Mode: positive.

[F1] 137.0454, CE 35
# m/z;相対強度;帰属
66.8840;0.158;
110.0346;0.251;C4H4N3O+ loss of HCN
119.0347;0.187;C5H3N4+ loss of H2O
137.0453;1.000;precursor
Interpretation: Tentatively Allopurinol, Oc1ncnc2n[nH]cc12 (C5H4N4O, [M+H]+). Likely class: Pyrazolopyrimidines. It comes off at 6.1 min.
Chance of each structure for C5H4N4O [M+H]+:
  Allopurinol, Oc1ncnc2n[nH]cc12 (0.50)
  Hypoxanthine, Oc1ncnc2nc[nH]c12 (0.05)
  4-amino-1H-imidazole-5-carbonyl cyanide, N#CC(=O)c1[nH]cnc1N (0.03)
  other (0.42)

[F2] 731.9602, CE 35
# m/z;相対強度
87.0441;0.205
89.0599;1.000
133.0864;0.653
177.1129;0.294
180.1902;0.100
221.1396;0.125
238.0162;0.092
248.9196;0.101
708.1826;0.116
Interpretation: No confident formula. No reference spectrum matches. The spectrum may be mixed. It comes off at 6.2 min.

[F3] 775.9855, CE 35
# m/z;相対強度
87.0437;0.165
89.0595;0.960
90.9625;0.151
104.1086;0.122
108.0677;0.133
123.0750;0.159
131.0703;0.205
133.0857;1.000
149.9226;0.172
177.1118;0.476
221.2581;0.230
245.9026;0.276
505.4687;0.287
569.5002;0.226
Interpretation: No confident formula. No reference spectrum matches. The spectrum may be mixed. It comes off at 6.2 min.

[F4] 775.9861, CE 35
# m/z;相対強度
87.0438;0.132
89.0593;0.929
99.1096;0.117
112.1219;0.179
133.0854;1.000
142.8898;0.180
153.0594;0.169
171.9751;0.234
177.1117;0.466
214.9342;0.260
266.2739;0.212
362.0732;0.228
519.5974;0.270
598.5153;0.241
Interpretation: No confident formula. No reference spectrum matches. The spectrum may be mixed. It comes off at 6.1 min.

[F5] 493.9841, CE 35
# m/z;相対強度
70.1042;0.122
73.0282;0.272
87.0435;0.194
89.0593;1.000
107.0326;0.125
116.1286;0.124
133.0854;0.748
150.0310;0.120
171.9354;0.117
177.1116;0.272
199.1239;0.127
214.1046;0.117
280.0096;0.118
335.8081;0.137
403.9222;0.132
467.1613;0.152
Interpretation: No confident formula. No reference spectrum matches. The spectrum may be mixed. It comes off at 6.1 min.

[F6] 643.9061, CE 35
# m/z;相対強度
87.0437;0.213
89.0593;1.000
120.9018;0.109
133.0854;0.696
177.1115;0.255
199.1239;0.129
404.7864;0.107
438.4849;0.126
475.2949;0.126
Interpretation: No confident formula. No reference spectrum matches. The spectrum may be mixed. It comes off at 6.1 min.

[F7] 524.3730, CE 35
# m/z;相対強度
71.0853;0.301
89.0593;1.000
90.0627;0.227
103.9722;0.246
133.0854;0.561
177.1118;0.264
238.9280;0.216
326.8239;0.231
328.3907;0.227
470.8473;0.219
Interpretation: No confident formula. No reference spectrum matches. The spectrum may be mixed. It comes off at 6.1 min.

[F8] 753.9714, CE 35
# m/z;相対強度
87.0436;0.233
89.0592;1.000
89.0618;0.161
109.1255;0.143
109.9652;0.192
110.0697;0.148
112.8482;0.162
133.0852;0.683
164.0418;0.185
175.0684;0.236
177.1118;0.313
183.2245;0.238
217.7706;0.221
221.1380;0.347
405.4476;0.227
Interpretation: No confident formula. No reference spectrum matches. The spectrum may be mixed. It comes off at 6.1 min.

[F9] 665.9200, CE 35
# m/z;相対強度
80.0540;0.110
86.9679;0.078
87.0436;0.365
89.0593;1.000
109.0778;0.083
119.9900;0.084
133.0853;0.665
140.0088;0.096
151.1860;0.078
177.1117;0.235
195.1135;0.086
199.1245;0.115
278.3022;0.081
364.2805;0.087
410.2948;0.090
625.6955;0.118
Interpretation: No confident formula. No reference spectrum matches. The spectrum may be mixed. It comes off at 6.1 min.

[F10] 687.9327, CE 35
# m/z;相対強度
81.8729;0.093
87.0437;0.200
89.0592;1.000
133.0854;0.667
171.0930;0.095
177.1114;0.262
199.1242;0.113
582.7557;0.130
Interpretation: No confident formula. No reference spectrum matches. The spectrum may be mixed. It comes off at 6.1 min.

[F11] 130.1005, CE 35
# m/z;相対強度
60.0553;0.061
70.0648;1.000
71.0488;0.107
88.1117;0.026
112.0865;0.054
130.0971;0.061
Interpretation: No confident formula. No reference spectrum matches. The spectrum may be mixed. It comes off at 6.1 min.

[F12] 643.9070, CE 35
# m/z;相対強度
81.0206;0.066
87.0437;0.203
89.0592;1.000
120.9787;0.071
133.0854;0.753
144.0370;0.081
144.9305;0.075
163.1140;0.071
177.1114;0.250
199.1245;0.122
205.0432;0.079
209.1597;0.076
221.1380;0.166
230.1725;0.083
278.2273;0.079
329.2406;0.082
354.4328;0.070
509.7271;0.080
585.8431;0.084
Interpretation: No confident formula. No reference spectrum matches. The spectrum may be mixed. It comes off at 6.1 min.

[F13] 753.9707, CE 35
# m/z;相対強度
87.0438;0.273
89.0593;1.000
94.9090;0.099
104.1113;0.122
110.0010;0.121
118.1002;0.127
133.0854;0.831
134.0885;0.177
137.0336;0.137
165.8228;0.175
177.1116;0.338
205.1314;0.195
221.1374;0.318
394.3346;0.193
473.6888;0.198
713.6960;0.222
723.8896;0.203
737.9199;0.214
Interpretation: No confident formula. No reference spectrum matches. The spectrum may be mixed. It comes off at 6.1 min.

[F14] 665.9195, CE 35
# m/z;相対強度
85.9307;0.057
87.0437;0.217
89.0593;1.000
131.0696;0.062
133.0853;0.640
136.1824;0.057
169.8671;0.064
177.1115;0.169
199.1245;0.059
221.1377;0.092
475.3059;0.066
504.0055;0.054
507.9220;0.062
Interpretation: No confident formula. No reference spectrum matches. The spectrum may be mixed. It comes off at 6.1 min.

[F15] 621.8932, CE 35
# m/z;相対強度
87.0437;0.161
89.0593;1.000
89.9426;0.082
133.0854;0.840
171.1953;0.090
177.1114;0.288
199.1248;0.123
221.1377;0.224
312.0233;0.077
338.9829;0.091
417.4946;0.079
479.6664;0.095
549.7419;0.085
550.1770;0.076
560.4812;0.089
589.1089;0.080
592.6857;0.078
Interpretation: No confident formula. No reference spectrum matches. The spectrum may be mixed. It comes off at 6.1 min.

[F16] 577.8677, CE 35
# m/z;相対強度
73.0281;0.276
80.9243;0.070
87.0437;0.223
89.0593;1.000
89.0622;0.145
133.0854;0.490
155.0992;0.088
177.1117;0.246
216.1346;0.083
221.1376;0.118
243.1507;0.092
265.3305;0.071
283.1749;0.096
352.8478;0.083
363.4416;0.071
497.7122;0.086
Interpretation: No confident formula. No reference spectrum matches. The spectrum may be mixed. It comes off at 6.2 min.

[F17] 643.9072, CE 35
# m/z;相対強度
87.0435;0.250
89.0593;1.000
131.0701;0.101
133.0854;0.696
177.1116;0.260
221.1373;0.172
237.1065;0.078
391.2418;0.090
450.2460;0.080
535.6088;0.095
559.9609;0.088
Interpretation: No confident formula. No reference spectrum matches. The spectrum may be mixed. It comes off at 6.2 min.

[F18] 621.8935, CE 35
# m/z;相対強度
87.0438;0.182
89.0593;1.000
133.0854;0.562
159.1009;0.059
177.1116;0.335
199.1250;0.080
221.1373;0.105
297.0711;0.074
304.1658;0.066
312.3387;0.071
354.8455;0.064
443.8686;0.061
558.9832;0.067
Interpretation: No confident formula. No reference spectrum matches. The spectrum may be mixed. It comes off at 6.1 min.

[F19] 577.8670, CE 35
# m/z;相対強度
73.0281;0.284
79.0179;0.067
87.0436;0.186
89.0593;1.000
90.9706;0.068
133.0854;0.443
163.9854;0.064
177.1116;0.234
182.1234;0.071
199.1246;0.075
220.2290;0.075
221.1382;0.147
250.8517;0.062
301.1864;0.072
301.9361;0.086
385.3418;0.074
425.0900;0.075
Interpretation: No confident formula. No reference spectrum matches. The spectrum may be mixed. It comes off at 6.1 min.

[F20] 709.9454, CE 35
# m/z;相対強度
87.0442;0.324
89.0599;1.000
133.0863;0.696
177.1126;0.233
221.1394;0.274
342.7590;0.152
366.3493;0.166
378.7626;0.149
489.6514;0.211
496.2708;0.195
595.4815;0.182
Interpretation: No confident formula. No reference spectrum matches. The spectrum may be mixed. It comes off at 6.1 min.

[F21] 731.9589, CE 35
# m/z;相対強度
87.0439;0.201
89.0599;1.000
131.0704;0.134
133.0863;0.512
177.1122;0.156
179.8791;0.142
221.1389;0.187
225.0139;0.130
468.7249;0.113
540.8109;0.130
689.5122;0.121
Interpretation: No confident formula. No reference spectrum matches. The spectrum may be mixed. It comes off at 6.1 min.

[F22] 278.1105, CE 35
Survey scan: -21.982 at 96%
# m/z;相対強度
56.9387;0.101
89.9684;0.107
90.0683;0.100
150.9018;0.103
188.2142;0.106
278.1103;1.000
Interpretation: Ion formula C11H17N3NaO4+; adduct and structure open. Another ion of the same compound would help confirm this. It comes off at 6.1 min.

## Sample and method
Source: Homo sapiens
Mass spectrometer: Obitrap ID-X Tribrid
Sample: method: HILIC, positive ESI, metabolomics; clinical group: deceased body donor; decomposition stage: Fresh; material: tibial bone; time: 2-10 days (fresh, pre-placement)
Study: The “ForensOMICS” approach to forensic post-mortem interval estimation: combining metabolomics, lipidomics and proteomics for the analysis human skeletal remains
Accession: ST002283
